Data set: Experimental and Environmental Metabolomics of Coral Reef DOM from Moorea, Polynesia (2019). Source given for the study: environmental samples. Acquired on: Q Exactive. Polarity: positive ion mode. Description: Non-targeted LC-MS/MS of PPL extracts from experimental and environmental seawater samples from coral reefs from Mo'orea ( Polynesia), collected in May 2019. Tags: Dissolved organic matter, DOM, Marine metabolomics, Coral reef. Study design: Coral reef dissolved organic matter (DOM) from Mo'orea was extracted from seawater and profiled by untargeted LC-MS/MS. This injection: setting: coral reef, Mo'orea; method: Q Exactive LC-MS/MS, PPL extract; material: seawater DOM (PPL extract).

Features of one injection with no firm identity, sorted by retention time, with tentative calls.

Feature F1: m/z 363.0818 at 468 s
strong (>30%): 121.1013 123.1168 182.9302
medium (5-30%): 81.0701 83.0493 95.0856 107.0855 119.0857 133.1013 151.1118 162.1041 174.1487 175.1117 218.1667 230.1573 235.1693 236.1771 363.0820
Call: Fragments with one fitting formula: 151.1118 C10H15O+, 133.1013 C10H13+, 123.1168 C9H15+, 121.1013 C9H13+, 119.0857 C9H11+, 107.0855 C8H11+, 95.0856 C7H11+, 83.0493 C5H7O+, 81.0701 C6H9+. No confident formula. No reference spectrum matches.

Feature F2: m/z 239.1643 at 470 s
strong (>30%): 95.0492 [C6H7O+] 105.0335 [C7H5O+] 113.0597 [C6H9O2+] 163.0754
medium (5-30%): 98.0964 119.0856 [C9H11+] 121.1012 [C9H13+] 126.0914 145.1012 [C11H13+ loss of C3H10O3] 185.1324 [C14H17+ loss of 3 H2O] 221.1536 [C14H21O2+ loss of H2O]
weak (<5%): 93.0699 105.0698 109.1012 [C8H13+] 159.1171 161.1327 163.1115 203.1431 [C14H19O+ loss of 2 H2O]
Call: C14H23O3+; most likely C14H22O3 as [M+H]+. No structure assigned.

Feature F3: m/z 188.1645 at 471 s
strong (>30%): 89.0420 188.1646 [precursor]
medium (5-30%): 86.0965 [C5H12N+] 128.1434 [C8H18N+ loss of C2H4O2] 130.1591 [C8H20N+ loss of C2H2O2] 132.1020 [C6H14NO2+ loss of C4H8]
weak (<5%): 76.0395 97.1011 98.0965 100.1119 [C6H14N+ loss of C4H8O2] 107.0856 [C8H11+ loss of C2H11NO2] 114.0913 [C6H12NO+ loss of C4H10O] 125.0959 [C8H13O+ loss of C2H9NO] 128.0706 142.1228 142.1590 153.0912 170.1177
Call: Composition C10H22NO2+; not identified further. Likely class: Carboxylic acids and derivatives.

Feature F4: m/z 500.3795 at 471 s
strong (>30%): 117.0910 [C6H13O2+] 175.1330 [C9H19O3+]
medium (5-30%): 115.0754 [C6H11O2+] 233.1748 [C12H25O4+] 483.3524 [C24H51O9+ loss of NH3]
weak (<5%): 97.0647 99.0805 [C6H11O+] 101.0961 251.1851 291.2159 309.2277 447.3466
Call: Likely PPG (8), CC(O)COC(C)COC(C)COC(C)COC(C)COC(C)COC(C)COC(C)CO (C24H50O9, [M+NH4]+).
Ranked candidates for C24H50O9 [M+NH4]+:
PPG (8), CC(O)COC(C)COC(C)COC(C)COC(C)COC(C)COC(C)COC(C)CO (0.77)
OCCCOCCCOCCCOCCCOCCCOCCCOCCCOCCCO (0.05)
CC(O)COC(C)COC(C)COC(C)COCC(C)OCC(C)OCC(C)OCC(C)O (0.04)
none of these (0.14)

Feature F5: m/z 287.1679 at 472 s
strong (>30%): 147.1169 [C11H15+] 219.1745 [C15H23O+ loss of H4O2S] 269.1566 [C15H25O2S+ loss of H2O] 287.1669 [precursor]
medium (5-30%): 107.0856 [C8H11+] 109.1014 [C8H13+] 119.0857 [C9H11+] 121.1013 [C9H13+] 125.0420 [C7H9S+] 127.1118 [C8H15O+] 133.1013 [C10H13+] 149.1323 [C11H17+] 159.1170 [C12H15+] 173.1326 [C13H17+] 175.1482 [C13H19+] 201.1638 [C15H21+ loss of H6O3S] 202.1717 [C15H22+•] 251.1454
Call: Ion formula probably C15H27O3S+. Another ion of the same compound would help confirm this.

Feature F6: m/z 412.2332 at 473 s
strong (>30%): 85.0649 [C5H9O+] 167.1068 [C10H15O2+]
medium (5-30%): 95.0856 [C7H11+] 107.0856 [C8H11+] 109.0649 [C7H9O+] 115.0754 [C6H11O2+] 121.1013 [C9H13+] 123.0806 [C8H11O+] 125.0962 [C8H13O+] 131.0855 [C10H11+] 139.1118 [C9H15O+] 149.0599 [C9H9O2+] 149.0962 [C10H13O+] 185.1174 [C10H17O3+] 211.0966 [C11H15O4+] 240.1572
weak (<5%): 81.0699 [C6H9+] 87.0441 [C4H7O2+]
Call: C21H34NO7+; most likely C21H30O7 as [M+NH4]+. No structure assigned.

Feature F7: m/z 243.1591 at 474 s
strong (>30%): 161.1326 [C12H17+ loss of CH6O4] 179.1431 [C12H19O+ loss of CH2O2 + H2O] 243.1592 [precursor]
medium (5-30%): 81.0700 [C6H9+] 95.0855 [C7H11+] 97.0648 [C6H9O+] 105.0699 [C8H9+] 119.0856 [C9H11+] 121.1012 [C9H13+] 123.0804 [C8H11O+] 133.1012 [C10H13+] 135.1168 [C10H15+] 137.1325 [C10H17+] 147.1169 [C11H15+ loss of C2H8O4] 171.1168 [C13H15+ loss of H8O4] 189.1274 [C13H17O+ loss of 3 H2O] 207.1380 [C13H19O2+ loss of 2 H2O] 225.1483 [C13H21O3+ loss of H2O]
Call: A weak lead: FA 13:2;O2, C13H22O4, [M+H]+.

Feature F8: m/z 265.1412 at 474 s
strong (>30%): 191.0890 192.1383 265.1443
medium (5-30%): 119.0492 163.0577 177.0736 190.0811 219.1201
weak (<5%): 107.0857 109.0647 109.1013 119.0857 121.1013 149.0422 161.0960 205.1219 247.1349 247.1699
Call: Fragments with one fitting formula: 121.1013 C9H13+, 109.1013 C8H13+, 109.0647 C7H9O+, 107.0857 C8H11+. No confident formula. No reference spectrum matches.

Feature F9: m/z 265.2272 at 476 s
strong (>30%): 192.1384 [C12H18NO+ loss of C4H11N]
medium (5-30%): 119.0492 [C8H7O+] 163.0577 191.0890 247.1342
weak (<5%): 95.0493 107.0853 109.0648 109.1012 119.0856 121.1009 159.1172 187.1121 187.1482 190.0809 205.1224 219.1202 247.1686
Call: Ion formula probably C16H29N2O+. This spectrum alone may not be enough to confirm it.

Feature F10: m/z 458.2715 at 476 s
strong (>30%): 200.1561 [C15H20+•] 249.1311 [C15H21OS+]
medium (5-30%): 119.0493 [C8H7O+] 177.0735 [C11H13S+] 185.1328 [C14H17+] 192.1384 [C12H18NO+] 193.0684 [C11H13OS+] 205.1047 [C13H17S+] 219.1207 [C14H19S+] 267.1418 [C15H23O2S+]
weak (<5%): 171.1168 [C13H15+] 191.0890 [C12H15S+] 216.1512 231.1200
Call: Ion formula probably C27H40NO3S+.

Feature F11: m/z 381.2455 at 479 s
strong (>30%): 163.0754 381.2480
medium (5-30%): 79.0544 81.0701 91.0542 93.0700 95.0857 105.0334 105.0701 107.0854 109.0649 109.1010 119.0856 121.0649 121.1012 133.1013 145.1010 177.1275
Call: Fragments with one fitting formula: 145.1010 C11H13+, 133.1013 C10H13+, 121.1012 C9H13+, 121.0649 C8H9O+, 119.0856 C9H11+, 109.1010 C8H13+, 109.0649 C7H9O+, 107.0854 C8H11+, 105.0701 C8H9+, 95.0857 C7H11+, 93.0700 C7H9+, 91.0542 C7H7+, 81.0701 C6H9+, 79.0544 C6H7+. Often a marker: 91.0542 (benzyl or tropylium); isomers are possible. Formula candidates: C22H37O3S+ 0.34. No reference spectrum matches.

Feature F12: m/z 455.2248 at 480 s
strong (>30%): 455.2260 [precursor]
medium (5-30%): 211.0942 [C9H16NaO4+] 267.1208 [C12H20NaO5+]
weak (<5%): 93.0700 [C7H9+] 95.0496 [C6H7O+] 95.0858 [C7H11+] 97.0651 [C6H9O+] 107.0856 [C8H11+] 109.0650 [C7H9O+] 121.1018 [C9H13+] 123.0814 [C8H11O+] 125.0965 [C8H13O+] 133.1012 [C10H13+] 135.0802 [C9H11O+] 145.1014 [C11H13+] 159.1171 [C12H15+] 165.0917 [C10H13O2+] 245.1394 [C12H21O5+]
Call: Ion formula probably C21H36NaO9+.

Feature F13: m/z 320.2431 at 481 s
strong (>30%): 91.0543 [C7H7+] 95.0857 [C7H11+] 99.0441 [C5H7O2+] 123.0804 [C8H11O+] 128.1435 [C8H18N+] 131.0705 [C6H11O3+] 228.2321 [C14H30NO+ loss of C2H4O4] 249.1486 285.1498 303.1603
medium (5-30%): 81.0701 [C6H9+] 95.0492 [C6H7O+] 109.0650 [C7H9O+] 113.0596 [C6H9O2+] 114.0916 [C6H12NO+] 140.1070 [C8H14NO+] 141.0547 [C7H9O3+] 183.0838
Call: Ion formula probably C16H34NO5+. Another ion of the same compound would help confirm this.

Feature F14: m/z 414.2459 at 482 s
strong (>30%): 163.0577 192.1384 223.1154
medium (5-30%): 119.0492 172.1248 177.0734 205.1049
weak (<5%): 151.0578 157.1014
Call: Formula candidates: C25H36NO2S+ 0.89. If C25H36NO2S+: fragment formulas: 223.1154 C13H19OS+, 205.1049 C13H17S+, 192.1384 C12H18NO+, 177.0734 C11H13S+, 163.0577 C10H11S+, 151.0578 C9H11S+, 119.0492 C8H7O+. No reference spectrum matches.

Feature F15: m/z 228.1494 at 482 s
strong (>30%): 81.0701 [C6H9+] 83.0857 [C6H11+] 95.0856 [C7H11+] 100.1121 [C6H14N+] 109.1013 [C8H13+] 175.1483 193.1587 228.1500 [precursor]
medium (5-30%): 93.0699 [C7H9+] 97.1013 [C7H13+] 101.1154 119.0857 [C9H11+] 130.1594 133.1011 [C10H13+ loss of C4H5N3] 151.1120 151.1476 210.1707 210.1844
Call: Ion formula probably C14H18N3+.

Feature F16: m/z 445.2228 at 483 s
strong (>30%): 163.0577 [C10H11S+] 223.1153 [C13H19OS+]
medium (5-30%): 172.1246 [C13H16+•] 177.0734 [C11H13S+] 205.1045 [C13H17S+]
weak (<5%): 107.0860 151.0578 157.1011 317.1735 445.2249 [precursor]
Call: Ion formula probably C26H37O2S2+.

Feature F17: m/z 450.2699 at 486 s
strong (>30%): 125.0962 [C8H13O+] 189.1122 [C9H17O4+] 227.1279 [C12H19O4+] 245.1384 [C12H21O5+] 415.2331 [C21H35O8+ loss of H2O + NH3]
medium (5-30%): 83.0857 [C6H11+] 97.1012 [C7H13+] 107.0855 [C8H11+] 135.0804 [C9H11O+] 171.1016 [C9H15O3+] 397.2230 [C21H33O7+ loss of 2 H2O + NH3]
weak (<5%): 79.0543 81.0701 93.0701 143.1068 153.0910 [C9H13O2+]
Call: Ion formula probably C21H40NO9+.

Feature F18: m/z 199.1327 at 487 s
strong (>30%): 109.1013 [C8H13+ loss of C3H6O3] 199.1331 [precursor]
medium (5-30%): 81.0701 [C6H9+] 83.0856 [C6H11+] 107.0854 [C8H11+ loss of C3H8O3] 143.0856 157.1013 171.1171
weak (<5%): 91.0542 [C7H7+] 93.0700 [C7H9+] 95.0856 [C7H11+] 105.0701 [C8H9+ loss of C3H10O3] 111.0805 [C7H11O+ loss of C4H8O2] 119.0857 [C9H11+ loss of C2H8O3] 121.1014 [C9H13+ loss of C2H6O3] 139.0753 [C8H11O2+ loss of C3H8O] 163.1479 184.1247
Call: C11H19O3+; most likely C11H18O3 as [M+H]+. No structure assigned.

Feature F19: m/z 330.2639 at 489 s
strong (>30%): 95.0857 [C7H11+] 107.0854 [C8H11+] 119.0855 [C9H11+] 133.1015 [C10H13+] 147.1167 [C11H15+] 153.0911 [C9H13O2+] 157.1012 [C12H13+] 159.1168 [C12H15+] 165.1272 [C11H17O+] 173.1325 [C13H17+] 199.1484 [C15H19+] 217.1588 [C15H21O+] 235.1697 [C15H23O2+ loss of C3H13NO2] 253.1804 [C15H25O3+ loss of C3H11NO] 267.1957 [C16H27O3+ loss of C2H9NO] 295.1908
medium (5-30%): 97.0650 [C6H9O+] 161.0963 [C11H13O+]
Call: C18H36NO4+; most likely C18H32O4 as [M+NH4]+. No structure assigned.

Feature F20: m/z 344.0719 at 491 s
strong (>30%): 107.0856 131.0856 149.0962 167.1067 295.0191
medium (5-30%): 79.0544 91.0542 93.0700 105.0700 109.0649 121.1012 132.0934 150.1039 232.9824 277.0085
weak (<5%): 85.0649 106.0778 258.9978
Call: Fragments with one fitting formula: 131.0856 C10H11+, 121.1012 C9H13+, 109.0649 C7H9O+, 107.0856 C8H11+, 105.0700 C8H9+, 93.0700 C7H9+, 91.0542 C7H7+, 79.0544 C6H7+. Formula candidates: C15H19ClNO4S+ 0.16. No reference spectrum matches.

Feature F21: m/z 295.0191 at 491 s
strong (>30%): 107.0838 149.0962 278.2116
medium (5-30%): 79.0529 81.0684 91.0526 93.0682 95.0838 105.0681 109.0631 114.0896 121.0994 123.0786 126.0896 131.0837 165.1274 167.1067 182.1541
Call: No confident formula. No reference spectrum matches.

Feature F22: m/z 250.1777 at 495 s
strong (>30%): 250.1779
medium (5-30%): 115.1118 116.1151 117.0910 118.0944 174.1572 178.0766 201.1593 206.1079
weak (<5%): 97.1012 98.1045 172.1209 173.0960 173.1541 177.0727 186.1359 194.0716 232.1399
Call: Composition C13H25NNaO2+; not identified further. Another ion of the same compound would help confirm this.

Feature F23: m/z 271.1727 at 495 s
strong (>30%): 109.1012 [C8H13+] 114.0914 147.1169 [C11H15+] 158.1541 203.1796 [C15H23+ loss of H4O2S] 253.1622 [C15H25OS+ loss of H2O]
medium (5-30%): 93.0700 [C7H9+] 95.0856 [C7H11+] 101.0421 [C5H9S+] 107.0856 [C8H11+] 119.0856 [C9H11+] 121.1012 [C9H13+] 123.1168 [C9H15+] 127.1118 [C8H15O+] 133.1012 [C10H13+] 135.1169 [C10H15+] 149.1325 [C11H17+] 161.1326 [C12H17+]
Call: C15H27O2S+; most likely C15H26O2S as [M+H]+. No structure assigned.

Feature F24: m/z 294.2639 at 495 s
strong (>30%): 115.1117 [C7H15O+] 117.0910 [C6H13O2+] 171.1381 173.1537 249.2062 [C13H29O4+ loss of C2H7N]
medium (5-30%): 81.0702 [C6H9+] 93.0700 [C7H9+] 95.0856 [C7H11+] 99.0440 [C5H7O2+] 107.0857 [C8H11+] 114.0912 126.0917 159.1171 222.1470 231.1383 245.0942 259.1336 277.1439
Call: Ion formula probably C15H36NO4+.

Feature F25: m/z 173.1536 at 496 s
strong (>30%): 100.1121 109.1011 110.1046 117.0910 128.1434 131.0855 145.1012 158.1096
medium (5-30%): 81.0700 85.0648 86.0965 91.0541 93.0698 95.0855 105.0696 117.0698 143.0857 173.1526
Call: Losses from the precursor: C4H8 to 117.0910. Fragments with one fitting formula: 128.1434 C8H18N+, 117.0910 C6H13O2+, 100.1121 C6H14N+, 85.0648 C5H9O+. No confident formula. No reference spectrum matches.
